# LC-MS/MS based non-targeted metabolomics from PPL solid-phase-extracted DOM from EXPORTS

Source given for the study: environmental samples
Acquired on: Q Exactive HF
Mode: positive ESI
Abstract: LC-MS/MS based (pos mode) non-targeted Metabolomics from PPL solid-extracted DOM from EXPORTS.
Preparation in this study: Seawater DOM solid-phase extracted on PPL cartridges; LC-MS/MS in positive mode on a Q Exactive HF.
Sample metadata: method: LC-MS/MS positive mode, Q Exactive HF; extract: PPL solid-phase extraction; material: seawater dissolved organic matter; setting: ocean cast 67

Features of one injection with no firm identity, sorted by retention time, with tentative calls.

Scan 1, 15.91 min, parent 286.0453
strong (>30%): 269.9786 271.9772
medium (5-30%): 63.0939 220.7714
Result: Reads as inorganic or metal-containing ion. (p = 0.80)

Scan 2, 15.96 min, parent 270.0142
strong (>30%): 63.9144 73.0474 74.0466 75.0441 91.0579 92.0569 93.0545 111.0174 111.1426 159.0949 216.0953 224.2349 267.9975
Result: Reads as siloxane background ion. A better scan would help confirm this. (p = 0.93)

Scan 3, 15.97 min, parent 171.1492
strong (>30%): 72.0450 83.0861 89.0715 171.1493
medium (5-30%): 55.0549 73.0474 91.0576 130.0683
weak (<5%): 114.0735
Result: Ion C9H19N2O+, likely [M+H]+ of C9H18N2O; structure open. (p = 0.89).
Candidates for C9H18N2O [M+H]+, with the chance of each: 3-Cyclohexyl-1,1-dimethylurea, CN(C)C(=O)NC1CCCCC1 14% | something else 86%
Assigned peaks: 171.1493 precursor | 89.0715 C3H9N2O+ (loss of C6H10) | 83.0861 C6H11+ (loss of C3H8N2O) | 72.0450 C3H6NO+ (loss of C6H13N) | 55.0549 C4H7+

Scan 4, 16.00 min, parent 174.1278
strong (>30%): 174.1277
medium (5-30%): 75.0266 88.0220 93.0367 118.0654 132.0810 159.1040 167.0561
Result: [M+H]+ of C12H15N; a weak lead is 2,2,4-Trimethyl-1,2-dihydroquinoline, CC1=CC(C)(C)Nc2ccccc21 or something close to it. (p = 0.60).
Candidates for C12H15N [M+H]+, with the chance of each: 2,2,4-Trimethyl-1,2-dihydroquinoline, CC1=CC(C)(C)Nc2ccccc21 40% | something else 60%
Assigned peaks: 174.1277 precursor | 159.1040 C11H13N+• | 132.0810 C9H10N+ (loss of C3H6) | 118.0654 C8H8N+ (loss of C4H8)
